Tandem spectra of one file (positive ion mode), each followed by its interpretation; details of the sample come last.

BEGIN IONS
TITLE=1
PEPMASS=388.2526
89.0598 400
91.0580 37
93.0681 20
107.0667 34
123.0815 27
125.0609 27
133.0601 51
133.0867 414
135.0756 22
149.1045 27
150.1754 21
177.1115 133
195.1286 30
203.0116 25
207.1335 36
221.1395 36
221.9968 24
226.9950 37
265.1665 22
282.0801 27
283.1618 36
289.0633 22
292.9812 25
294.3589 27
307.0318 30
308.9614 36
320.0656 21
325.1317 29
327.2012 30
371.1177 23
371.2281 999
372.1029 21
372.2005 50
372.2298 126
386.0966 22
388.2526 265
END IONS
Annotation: Likely Octaethylene glycol, OCCOCCOCCOCCOCCOCCOCCOCCO (C16H34O9, [M+NH4]+). Class: Organooxygen compounds. Confidence 0.87. Retention 137 s.
Candidates for C16H34O9 [M+NH4]+, with the chance of each: Octaethylene glycol, OCCOCCOCCOCCOCCOCCOCCOCCO, p=87%; none of these, p=13%
Annotated peaks: 89.0598 = C4H9O2+; 133.0867 = C6H13O3+; 177.1115 = C8H17O4+; 371.2281 = C16H35O9+ (loss of NH3); 388.2526 = C16H38NO9+ (precursor)

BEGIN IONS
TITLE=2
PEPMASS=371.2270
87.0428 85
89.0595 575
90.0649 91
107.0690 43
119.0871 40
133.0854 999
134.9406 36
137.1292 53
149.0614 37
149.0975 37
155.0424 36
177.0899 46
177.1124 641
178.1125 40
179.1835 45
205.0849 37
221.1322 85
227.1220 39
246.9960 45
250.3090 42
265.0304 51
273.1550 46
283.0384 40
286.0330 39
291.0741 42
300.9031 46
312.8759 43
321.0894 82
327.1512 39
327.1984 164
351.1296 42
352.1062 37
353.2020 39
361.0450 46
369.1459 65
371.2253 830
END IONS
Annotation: Tentative composition C16H35O9+. Confidence 0.59. Retention 138 s.
Annotated peaks: 89.0595 = C4H9O2+; 133.0854 = C6H13O3+; 177.0899 = C11H13O2+ (loss of C5H22O7); 177.1124 = C8H17O4+ (loss of C8H18O5); 371.2253 = C16H35O9+ (precursor)

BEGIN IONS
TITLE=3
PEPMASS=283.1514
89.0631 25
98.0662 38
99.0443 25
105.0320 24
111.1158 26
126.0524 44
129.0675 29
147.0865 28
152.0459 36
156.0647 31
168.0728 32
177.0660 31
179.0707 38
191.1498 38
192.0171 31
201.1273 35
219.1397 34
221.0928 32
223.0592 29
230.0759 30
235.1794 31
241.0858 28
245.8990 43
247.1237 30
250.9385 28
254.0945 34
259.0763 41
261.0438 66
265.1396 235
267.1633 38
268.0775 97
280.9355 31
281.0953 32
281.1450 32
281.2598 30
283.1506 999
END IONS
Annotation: Losses from the precursor: H2O to 265.1396. Small ions: 111.1158 C8H15+, 99.0443 C5H7O2+. Retention 138 s.

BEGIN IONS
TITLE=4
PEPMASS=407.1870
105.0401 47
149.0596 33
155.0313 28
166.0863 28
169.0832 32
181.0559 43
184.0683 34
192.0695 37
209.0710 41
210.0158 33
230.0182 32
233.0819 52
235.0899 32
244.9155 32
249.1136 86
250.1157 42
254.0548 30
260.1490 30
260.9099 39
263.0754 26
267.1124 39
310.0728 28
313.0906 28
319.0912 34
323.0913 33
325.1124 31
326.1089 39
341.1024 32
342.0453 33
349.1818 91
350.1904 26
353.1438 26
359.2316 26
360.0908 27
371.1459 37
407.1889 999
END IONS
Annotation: Tentative composition C16H32NaO10+. A better scan would help confirm this. Retention 140 s.

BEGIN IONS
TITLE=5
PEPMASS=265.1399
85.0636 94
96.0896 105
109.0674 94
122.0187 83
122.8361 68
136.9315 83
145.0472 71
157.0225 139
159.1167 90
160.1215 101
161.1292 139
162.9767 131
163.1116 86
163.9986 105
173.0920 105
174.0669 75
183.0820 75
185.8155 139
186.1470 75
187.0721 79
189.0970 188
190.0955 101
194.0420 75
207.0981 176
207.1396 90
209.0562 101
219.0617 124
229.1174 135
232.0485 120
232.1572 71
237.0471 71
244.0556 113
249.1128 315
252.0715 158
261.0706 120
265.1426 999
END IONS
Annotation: Not annotated. Retention 141 s.

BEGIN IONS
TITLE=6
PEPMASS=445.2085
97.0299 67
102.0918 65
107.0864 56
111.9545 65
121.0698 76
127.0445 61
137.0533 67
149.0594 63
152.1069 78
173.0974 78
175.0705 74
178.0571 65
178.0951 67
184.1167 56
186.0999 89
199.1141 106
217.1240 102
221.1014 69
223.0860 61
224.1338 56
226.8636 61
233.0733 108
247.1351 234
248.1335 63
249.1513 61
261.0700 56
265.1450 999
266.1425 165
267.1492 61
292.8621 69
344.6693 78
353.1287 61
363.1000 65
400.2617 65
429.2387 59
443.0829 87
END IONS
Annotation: Tentative composition C21H33O10+. Retention 142 s.

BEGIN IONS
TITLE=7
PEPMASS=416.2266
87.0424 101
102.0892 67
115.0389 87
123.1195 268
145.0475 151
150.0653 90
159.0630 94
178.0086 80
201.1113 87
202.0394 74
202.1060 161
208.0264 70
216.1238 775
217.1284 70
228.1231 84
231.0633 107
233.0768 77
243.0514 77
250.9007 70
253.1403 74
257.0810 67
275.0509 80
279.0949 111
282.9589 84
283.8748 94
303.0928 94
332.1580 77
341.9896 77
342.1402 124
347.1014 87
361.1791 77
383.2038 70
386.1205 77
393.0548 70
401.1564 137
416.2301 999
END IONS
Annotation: Tentative composition C20H34NO8+. A better scan would help confirm this. Retention 142 s.

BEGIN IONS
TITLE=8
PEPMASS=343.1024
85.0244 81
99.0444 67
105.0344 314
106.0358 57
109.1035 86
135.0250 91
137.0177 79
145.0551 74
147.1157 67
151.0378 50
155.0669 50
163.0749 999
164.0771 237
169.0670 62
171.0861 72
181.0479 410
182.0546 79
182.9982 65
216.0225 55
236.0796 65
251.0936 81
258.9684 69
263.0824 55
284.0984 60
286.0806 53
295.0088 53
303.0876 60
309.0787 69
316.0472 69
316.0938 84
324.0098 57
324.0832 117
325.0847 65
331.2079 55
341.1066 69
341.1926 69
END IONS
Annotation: Small ions: 147.1157 C11H15+, 99.0444 C5H7O2+. Retention 143 s.

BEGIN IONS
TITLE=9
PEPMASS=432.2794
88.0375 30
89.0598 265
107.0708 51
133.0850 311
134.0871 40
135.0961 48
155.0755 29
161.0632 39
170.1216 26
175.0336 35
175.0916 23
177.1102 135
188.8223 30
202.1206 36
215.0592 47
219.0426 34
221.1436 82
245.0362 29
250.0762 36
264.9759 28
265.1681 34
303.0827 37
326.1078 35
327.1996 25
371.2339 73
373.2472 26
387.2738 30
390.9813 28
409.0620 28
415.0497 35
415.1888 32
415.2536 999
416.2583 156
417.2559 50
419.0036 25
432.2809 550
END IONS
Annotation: Tentatively Nonaethylene glycol, OCCOCCOCCOCCOCCOCCOCCOCCOCCO (C18H38O10, [M+NH4]+). Another ion of the same compound would help confirm this. Confidence 0.54. Retention 145 s.
Annotated peaks: 89.0598 = C4H9O2+; 107.0708 = C4H11O3+; 133.0850 = C6H13O3+; 415.2536 = C18H39O10+ (loss of NH3); 432.2809 = C18H42NO10+ (precursor)

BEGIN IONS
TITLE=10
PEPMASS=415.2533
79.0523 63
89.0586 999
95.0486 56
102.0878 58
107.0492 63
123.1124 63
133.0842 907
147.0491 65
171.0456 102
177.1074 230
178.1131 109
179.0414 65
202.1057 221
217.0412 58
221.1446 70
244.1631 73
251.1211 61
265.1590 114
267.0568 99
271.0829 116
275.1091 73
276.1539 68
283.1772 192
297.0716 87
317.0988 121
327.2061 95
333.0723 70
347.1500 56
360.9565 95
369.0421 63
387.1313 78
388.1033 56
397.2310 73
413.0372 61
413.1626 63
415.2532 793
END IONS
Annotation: Likely Nonaethylene glycol, OCCOCCOCCOCCOCCOCCOCCOCCOCCO (C18H38O10, [M+H]+). Retention 147 s.

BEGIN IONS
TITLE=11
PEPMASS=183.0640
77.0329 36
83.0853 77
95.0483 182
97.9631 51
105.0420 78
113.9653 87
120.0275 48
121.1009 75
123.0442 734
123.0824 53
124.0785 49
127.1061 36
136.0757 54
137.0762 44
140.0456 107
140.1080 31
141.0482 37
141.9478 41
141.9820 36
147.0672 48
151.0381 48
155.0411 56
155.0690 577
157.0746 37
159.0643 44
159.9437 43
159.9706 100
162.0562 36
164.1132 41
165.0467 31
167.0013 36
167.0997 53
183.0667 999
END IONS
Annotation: Losses from the precursor: CO to 155.0690. Small ions: 123.0442 C7H7O2+, 83.0853 C6H11+. Retention 147 s.

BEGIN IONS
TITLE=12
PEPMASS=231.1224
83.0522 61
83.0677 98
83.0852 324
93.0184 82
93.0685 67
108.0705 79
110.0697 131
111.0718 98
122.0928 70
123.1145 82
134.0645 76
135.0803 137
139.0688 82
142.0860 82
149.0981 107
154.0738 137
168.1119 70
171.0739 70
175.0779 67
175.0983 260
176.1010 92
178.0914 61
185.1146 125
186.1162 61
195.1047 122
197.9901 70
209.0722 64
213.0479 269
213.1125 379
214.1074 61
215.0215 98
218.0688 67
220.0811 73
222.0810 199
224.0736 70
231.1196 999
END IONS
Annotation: Losses from the precursor: H2O to 213.1125. Small ions: 83.0852 C6H11+. Retention 148 s.

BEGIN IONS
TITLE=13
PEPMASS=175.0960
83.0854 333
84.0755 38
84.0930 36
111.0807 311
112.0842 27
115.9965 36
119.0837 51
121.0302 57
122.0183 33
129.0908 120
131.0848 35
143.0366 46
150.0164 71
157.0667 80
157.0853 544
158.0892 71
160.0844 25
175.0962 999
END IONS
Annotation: C8H15O4+; most likely C8H14O4 as [M+H]+. No structure assigned. A better scan would help confirm this. Confidence 0.85. Retention 149 s.
Candidates for C8H14O4 [M+H]+, with the chance of each: Suberic acid, O=C(O)CCCCCCC(=O)O, p=36%; none of these, p=64%
Annotated peaks: 83.0854 = C6H11+ (loss of C2H4O4); 111.0807 = C7H11O+ (loss of CH2O2 + H2O); 129.0908 = C7H13O2+ (loss of CH2O2); 157.0853 = C8H13O3+ (loss of H2O); 175.0962 = C8H15O4+ (precursor)

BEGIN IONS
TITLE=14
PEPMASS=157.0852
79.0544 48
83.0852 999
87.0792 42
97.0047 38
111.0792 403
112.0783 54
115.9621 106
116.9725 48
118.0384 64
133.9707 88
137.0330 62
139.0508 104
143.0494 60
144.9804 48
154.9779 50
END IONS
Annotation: C8H13O3+; most likely C8H12O3 as [M+H]+. No structure assigned. Confidence 0.71. Retention 150 s.
Candidates for C8H12O3 [M+H]+, with the chance of each: 3,3,5-trimethyloxane-2,6-dione, CC1CC(C)(C)C(=O)OC1=O, p=7%; 3-methyl-3-propyloxolane-2,5-dione, CCCC1(C)CC(=O)OC1=O, p=6%; 3-methyl-4-propan-2-yloxolane-2,5-dione, CC(C)C1C(=O)OC(=O)C1C, p=3%; none of these, p=84%
Annotated peaks: 79.0544 = C6H7+ (loss of C2H6O3); 83.0852 = C6H11+ (loss of C2H2O3)

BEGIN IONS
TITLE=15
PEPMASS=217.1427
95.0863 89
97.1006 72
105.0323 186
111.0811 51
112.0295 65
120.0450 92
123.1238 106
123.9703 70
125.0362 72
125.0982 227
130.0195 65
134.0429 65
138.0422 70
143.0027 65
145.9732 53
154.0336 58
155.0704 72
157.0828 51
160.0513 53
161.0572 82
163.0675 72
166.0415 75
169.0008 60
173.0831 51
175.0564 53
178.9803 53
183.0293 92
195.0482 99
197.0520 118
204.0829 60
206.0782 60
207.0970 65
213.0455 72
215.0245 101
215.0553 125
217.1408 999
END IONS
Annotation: Small ions: 111.0811 C7H11O+, 97.1006 C7H13+, 95.0863 C7H11+. Retention 151 s.

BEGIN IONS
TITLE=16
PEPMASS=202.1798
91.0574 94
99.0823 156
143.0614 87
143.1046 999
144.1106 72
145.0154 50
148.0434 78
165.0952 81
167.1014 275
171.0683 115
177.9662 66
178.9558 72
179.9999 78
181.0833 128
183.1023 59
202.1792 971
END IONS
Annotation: Tentative composition C11H24NO2+. Much of the strong signal is not assigned to this ion. Retention 151 s.

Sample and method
Organism or sample type: Homo sapiens
Mass spectrometer: maXis
Study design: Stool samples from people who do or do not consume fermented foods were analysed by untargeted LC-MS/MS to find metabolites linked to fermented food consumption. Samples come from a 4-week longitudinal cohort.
Material: feces
Dataset: Danone fermentation study
Repository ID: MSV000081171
